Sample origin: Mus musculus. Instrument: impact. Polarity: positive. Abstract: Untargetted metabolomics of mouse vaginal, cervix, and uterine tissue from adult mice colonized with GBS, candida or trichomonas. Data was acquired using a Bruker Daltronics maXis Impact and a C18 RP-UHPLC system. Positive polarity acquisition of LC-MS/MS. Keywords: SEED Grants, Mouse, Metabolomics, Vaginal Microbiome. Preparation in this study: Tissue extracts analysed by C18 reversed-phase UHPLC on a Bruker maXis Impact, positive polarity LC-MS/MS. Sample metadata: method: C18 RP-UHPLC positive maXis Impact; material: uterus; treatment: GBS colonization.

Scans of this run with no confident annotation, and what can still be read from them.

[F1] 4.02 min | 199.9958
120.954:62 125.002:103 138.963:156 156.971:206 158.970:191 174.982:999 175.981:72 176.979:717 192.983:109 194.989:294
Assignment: Likely inorganic or metal-containing ion.

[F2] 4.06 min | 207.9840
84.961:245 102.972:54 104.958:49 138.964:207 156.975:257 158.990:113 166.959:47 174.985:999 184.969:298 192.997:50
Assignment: Likely inorganic or metal-containing ion.

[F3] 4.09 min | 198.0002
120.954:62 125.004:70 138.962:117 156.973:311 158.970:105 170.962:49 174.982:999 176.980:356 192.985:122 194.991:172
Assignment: Likely inorganic or metal-containing ion.

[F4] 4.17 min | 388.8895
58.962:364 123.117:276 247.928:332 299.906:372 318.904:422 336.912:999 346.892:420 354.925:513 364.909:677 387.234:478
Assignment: Likely inorganic or metal-containing ion. This scan alone may not settle the call.

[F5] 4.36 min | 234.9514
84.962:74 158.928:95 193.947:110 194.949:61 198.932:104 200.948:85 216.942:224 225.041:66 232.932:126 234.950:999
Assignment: Likely inorganic or metal-containing ion.

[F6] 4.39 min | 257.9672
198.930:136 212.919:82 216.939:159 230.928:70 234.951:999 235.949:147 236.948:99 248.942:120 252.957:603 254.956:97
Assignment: Likely inorganic or metal-containing ion.

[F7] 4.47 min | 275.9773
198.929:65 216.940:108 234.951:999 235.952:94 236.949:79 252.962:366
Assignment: Likely inorganic or metal-containing ion.

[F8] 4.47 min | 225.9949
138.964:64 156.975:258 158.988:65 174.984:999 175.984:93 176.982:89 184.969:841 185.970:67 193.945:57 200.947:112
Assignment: Likely inorganic or metal-containing ion.

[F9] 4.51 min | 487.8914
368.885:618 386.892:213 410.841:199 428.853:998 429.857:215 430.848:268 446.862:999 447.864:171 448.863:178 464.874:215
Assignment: Likely inorganic or metal-containing ion.

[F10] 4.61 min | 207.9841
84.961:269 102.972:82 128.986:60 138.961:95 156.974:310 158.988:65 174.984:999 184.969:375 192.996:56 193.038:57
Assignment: Likely inorganic or metal-containing ion.

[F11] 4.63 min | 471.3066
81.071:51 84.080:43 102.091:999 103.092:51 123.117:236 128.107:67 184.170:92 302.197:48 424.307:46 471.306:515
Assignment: C24H43N2O7+; most likely C24H42N2O7 as [M+H]+. No structure assigned.
Fragment ions: m/z 84.080 C5H10N+ | m/z 102.091 C5H12NO+ | m/z 123.117 C9H15+ | m/z 128.107 C7H14NO+ | m/z 184.170 C11H22NO+ | m/z 302.197 C15H28NO5+ | m/z 471.306 precursor

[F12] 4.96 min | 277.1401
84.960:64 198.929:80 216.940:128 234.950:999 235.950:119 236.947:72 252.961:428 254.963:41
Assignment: Likely inorganic or metal-containing ion.

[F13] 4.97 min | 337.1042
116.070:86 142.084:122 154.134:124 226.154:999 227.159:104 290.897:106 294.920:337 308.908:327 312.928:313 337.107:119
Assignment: No formula scored well. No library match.

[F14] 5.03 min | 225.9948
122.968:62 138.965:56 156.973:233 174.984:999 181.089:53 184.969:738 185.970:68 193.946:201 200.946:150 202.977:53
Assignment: Likely inorganic or metal-containing ion.

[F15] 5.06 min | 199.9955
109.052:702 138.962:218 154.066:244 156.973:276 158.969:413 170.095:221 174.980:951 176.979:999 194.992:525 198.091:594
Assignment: Likely inorganic or metal-containing ion. This scan alone may not settle the call.
